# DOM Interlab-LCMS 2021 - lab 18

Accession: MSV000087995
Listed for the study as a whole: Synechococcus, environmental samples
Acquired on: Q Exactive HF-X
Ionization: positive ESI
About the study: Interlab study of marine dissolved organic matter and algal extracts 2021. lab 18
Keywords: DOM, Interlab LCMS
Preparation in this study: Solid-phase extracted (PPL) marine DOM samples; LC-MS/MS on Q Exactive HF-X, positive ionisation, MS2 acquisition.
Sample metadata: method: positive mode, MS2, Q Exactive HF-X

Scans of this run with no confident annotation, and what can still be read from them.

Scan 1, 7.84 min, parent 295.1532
(69.071, 6) "C5H9+"
(81.070, 6) "C6H9+"
(95.086, 6) "C7H11+"
(109.102, 6) "C8H13+"
(119.086, 6) "C9H11+"
(123.081, 5) "C8H11O+"
(133.101, 7) "C10H13+"
(145.101, 6) "C11H13+"
(159.081, 6) "C11H11O+"
(161.096, 6) "C11H13O+"
(173.096, 6) "C12H13O+"
(175.075, 6) "C11H11O2+"
(175.112, 7) "C12H15O+"
(177.091, 5) "C11H13O2+"
(187.112, 6) "C13H15O+"
(189.091, 5) "C12H13O2+"
(191.107, 6) "C12H15O2+"
(203.107, 7) "C13H15O2+ loss of CH9NaO3"
(205.122, 6) "C13H17O2+ loss of CH7NaO3"
(217.122, 8) "C14H17O2+ loss of H7NaO3"
(219.102, 6)
(219.138, 5) "C14H19O2+ loss of H5NaO3"
(221.118, 5) "C13H17O3+ loss of CH7NaO2"
(223.112, 5)
(233.117, 10)
(235.096, 6)
(235.112, 5)
(235.133, 11) "C14H19O3+ loss of H5NaO2"
(237.127, 8)
(263.128, 10) "C13H20NaO4+ loss of CH4O"
(277.143, 8) "C14H22NaO4+ loss of H2O"
(277.180, 5)
(293.137, 8)
(293.154, 5)
(293.174, 7)
(295.152, 100) "C14H24NaO5+ (precursor)"
ID: Ion C14H24NaO5+, likely [M+Na]+ of C14H24O5; structure open. Another ion of the same compound would help confirm this.

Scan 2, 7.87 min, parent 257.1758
(81.070, 12) "C6H9+"
(95.086, 17) "C7H11+"
(107.086, 11) "C8H11+"
(119.086, 11) "C9H11+"
(121.101, 10) "C9H13+"
(131.086, 10) "C10H11+"
(133.101, 12) "C10H13+"
(143.086, 12) "C11H11+"
(147.117, 21) "C11H15+"
(157.101, 19) "C12H13+"
(165.128, 12) "C11H17O+ loss of C3H8O3"
(169.101, 15) "C13H13+ loss of CH12O4"
(171.080, 10)
(171.117, 20) "C13H15+ loss of CH10O4"
(175.112, 15) "C12H15O+ loss of C2H10O3"
(183.117, 15)
(185.096, 13)
(185.133, 14) "C14H17+ loss of H8O4"
(187.112, 10) "C13H15O+ loss of CH10O3"
(193.122, 20) "C12H17O2+ loss of C2H8O2"
(197.096, 25)
(197.133, 24)
(199.075, 16)
(199.112, 27)
(199.148, 11)
(200.077, 12)
(201.091, 10)
(211.112, 14)
(211.148, 14)
(213.127, 14)
(215.107, 14)
(225.149, 100) "C13H21O3+ loss of CH4O"
(226.152, 14)
(229.122, 18)
(239.107, 11)
(241.122, 10)
ID: Best ion formula, uncertain: C14H25O4+.

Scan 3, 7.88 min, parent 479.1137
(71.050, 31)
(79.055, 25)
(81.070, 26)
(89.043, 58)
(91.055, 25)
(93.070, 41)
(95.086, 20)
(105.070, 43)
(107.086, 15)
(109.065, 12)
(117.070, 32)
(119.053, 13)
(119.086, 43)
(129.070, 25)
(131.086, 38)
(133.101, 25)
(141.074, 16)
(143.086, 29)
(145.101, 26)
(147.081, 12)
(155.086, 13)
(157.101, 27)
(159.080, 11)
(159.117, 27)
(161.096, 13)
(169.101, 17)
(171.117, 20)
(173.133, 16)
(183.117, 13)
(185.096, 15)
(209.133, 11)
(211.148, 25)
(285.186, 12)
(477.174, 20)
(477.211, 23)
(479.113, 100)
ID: Fragments with one fitting formula: 173.133 C13H17+, 171.117 C13H15+, 169.101 C13H13+, 159.117 C12H15+, 157.101 C12H13+, 155.086 C12H11+, 145.101 C11H13+, 143.086 C11H11+, 133.101 C10H13+, 131.086 C10H11+, 129.070 C10H9+, 119.086 C9H11+, 117.070 C9H9+, 109.065 C7H9O+, 107.086 C8H11+, 105.070 C8H9+, 95.086 C7H11+, 93.070 C7H9+, 91.055 C7H7+, 81.070 C6H9+, 79.055 C6H7+, 71.050 C4H7O+. Candidate ion formulas, none certain: C21H23N2O9S+ (92% of fragment height).
